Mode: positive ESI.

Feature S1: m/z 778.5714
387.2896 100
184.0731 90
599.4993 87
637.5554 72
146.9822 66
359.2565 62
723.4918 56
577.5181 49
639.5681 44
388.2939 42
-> Tentative composition C45H81NO7P+. Estimated probability 0.83. Retention time: 14.1 min.
Assigned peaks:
  m/z 639.5681 C43H75O3+
  m/z 637.5554 C43H73O3+
  m/z 599.4993 C39H67O4+
  m/z 577.5181 C37H69O4+
  m/z 387.2896 C25H39O3+
  m/z 359.2565 C23H35O3+
  m/z 184.0731 C5H15NO4P+

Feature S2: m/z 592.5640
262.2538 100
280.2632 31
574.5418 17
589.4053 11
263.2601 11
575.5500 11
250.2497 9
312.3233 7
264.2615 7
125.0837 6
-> Probably Cer 38:2;O2, C38H73NO3, as [M+H]+. Estimated probability 0.76. Retention time: 14.3 min.
Assigned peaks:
  m/z 280.2632 C18H34NO+
  m/z 262.2538 C18H32N+

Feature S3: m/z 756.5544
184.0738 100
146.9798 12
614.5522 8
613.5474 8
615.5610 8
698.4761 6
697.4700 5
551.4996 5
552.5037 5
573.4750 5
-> Probably PC 34:3, C42H78NO8P, as [M+H]+. Estimated probability 0.84. Retention time: 14.4 min.
Assigned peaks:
  m/z 698.4761 C38H69NO8P+ (loss of C4H10)
  m/z 614.5522 C40H72NO3+
  m/z 551.4996 C35H67O4+
  m/z 184.0738 C5H15NO4P+

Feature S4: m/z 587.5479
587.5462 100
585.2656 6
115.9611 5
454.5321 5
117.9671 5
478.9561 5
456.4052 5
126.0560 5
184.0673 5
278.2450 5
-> Tentative composition C36H72N2NaO2+. Another ion of the same compound would help confirm this. Retention time: 14.5 min.

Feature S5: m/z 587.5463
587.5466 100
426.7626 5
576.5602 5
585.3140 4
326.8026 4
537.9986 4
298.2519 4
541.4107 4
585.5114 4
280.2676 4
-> Tentative composition C36H72N2NaO2+. Another ion of the same compound would help confirm this. Retention time: 14.5 min.

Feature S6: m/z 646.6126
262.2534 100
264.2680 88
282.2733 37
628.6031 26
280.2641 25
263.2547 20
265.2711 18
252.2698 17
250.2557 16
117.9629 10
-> A weak lead: Cer 42:3;O2, C42H79NO3, [M+H]+. This scan alone may not settle the call. Estimated probability 0.54. Retention time: 14.7 min.
Assigned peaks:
  m/z 628.6031 C42H78NO2+ (loss of H2O)
  m/z 280.2641 C18H34NO+
  m/z 264.2680 C18H34N+
  m/z 262.2534 C18H32N+

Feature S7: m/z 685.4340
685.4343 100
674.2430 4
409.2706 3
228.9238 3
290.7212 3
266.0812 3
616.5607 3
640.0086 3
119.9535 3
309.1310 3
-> Tentative composition C42H63NaO4P+. Another ion of the same compound would help confirm this. Retention time: 14.8 min.

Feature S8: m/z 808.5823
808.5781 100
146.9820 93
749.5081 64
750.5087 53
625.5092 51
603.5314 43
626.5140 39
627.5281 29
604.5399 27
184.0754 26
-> A weak lead: PC 36:2, C44H84NO8P, [M+Na]+. Estimated probability 0.53. Retention time: 14.9 min.
Assigned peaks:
  m/z 808.5781 C44H84NNaO8P+ (precursor)
  m/z 749.5081 C41H75NaO8P+ (loss of C3H9N)
  m/z 184.0754 C12H10NO+
  m/z 146.9820 C2H5NaO4P+

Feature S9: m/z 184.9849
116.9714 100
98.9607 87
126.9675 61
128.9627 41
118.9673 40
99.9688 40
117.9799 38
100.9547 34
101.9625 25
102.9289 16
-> Reads as inorganic or metal-containing ion. Estimated probability 0.80. Retention time: 15.4 min.

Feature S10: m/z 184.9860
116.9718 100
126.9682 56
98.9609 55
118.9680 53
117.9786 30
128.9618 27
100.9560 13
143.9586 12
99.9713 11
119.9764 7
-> Reads as inorganic or metal-containing ion. Estimated probability 0.80. Retention time: 15.9 min.

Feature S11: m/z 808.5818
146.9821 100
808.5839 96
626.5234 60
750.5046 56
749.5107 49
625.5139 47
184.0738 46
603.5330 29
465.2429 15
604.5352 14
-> Tentative composition C46H83NO8P+. Estimated probability 0.76. Retention time: 16.1 min.
Assigned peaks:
  m/z 808.5839 C46H83NO8P+ (precursor)
  m/z 750.5046 C42H73NO8P+ (loss of C4H10)
  m/z 749.5107 C43H74O8P+ (loss of C3H9N)
  m/z 626.5234 C37H73NO4P+
  m/z 603.5330 C39H71O4+
  m/z 184.0738 C5H15NO4P+

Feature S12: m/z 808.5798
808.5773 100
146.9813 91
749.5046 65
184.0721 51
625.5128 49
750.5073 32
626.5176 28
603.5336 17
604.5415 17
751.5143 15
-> Ion formula C44H84NNaO8P+; adduct and structure open. Class: Glycerophospholipids. Estimated probability 0.95. Retention time: 16.2 min.
Assigned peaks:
  m/z 808.5773 C44H84NNaO8P+ (precursor)
  m/z 751.5143 C40H75NNaO8P+•
  m/z 749.5046 C41H75NaO8P+ (loss of C3H9N)
  m/z 146.9813 C2H5NaO4P+

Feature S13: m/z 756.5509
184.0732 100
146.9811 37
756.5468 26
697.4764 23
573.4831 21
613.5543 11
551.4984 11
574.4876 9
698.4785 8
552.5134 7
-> Likely formula C42H78NO8P ([M+H]+, ion C42H79NO8P+). Estimated probability 0.82. Retention time: 16.2 min.
Assigned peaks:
  m/z 756.5468 C42H79NO8P+ (precursor)
  m/z 697.4764 C39H70O8P+ (loss of C3H9N)
  m/z 613.5543 C41H73O3+
  m/z 573.4831 C37H65O4+
  m/z 552.5134 C38H66NO+
  m/z 184.0732 C5H15NO4P+

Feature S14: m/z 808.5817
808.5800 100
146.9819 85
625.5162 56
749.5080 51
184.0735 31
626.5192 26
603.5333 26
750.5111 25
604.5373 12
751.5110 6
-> Ion formula C44H84NNaO8P+; adduct and structure open. Estimated probability 0.95. Retention time: 16.2 min.
Assigned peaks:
  m/z 808.5800 C44H84NNaO8P+ (precursor)
  m/z 749.5080 C41H75NaO8P+ (loss of C3H9N)
  m/z 146.9819 C2H5NaO4P+

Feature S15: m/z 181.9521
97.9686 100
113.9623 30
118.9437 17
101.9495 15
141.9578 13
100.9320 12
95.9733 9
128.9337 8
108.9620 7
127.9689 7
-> Reads as inorganic or metal-containing ion. This scan alone may not settle the call. Estimated probability 0.78. Retention time: 16.7 min.

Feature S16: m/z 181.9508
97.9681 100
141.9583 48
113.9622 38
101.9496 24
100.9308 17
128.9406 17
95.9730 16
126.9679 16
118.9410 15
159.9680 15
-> Reads as inorganic or metal-containing ion. This scan alone may not settle the call. Estimated probability 0.76. Retention time: 16.7 min.

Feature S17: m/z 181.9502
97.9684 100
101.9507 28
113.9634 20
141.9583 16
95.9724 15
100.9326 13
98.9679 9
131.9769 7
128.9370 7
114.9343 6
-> Reads as inorganic or metal-containing ion. This scan alone may not settle the call. Estimated probability 0.78. Retention time: 16.7 min.

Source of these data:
Sample origin: Mus musculus
MS platform: maXis
Preparation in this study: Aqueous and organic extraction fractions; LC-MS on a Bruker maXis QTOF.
Extract: aqueous
Data set: Mouse dataset
Repository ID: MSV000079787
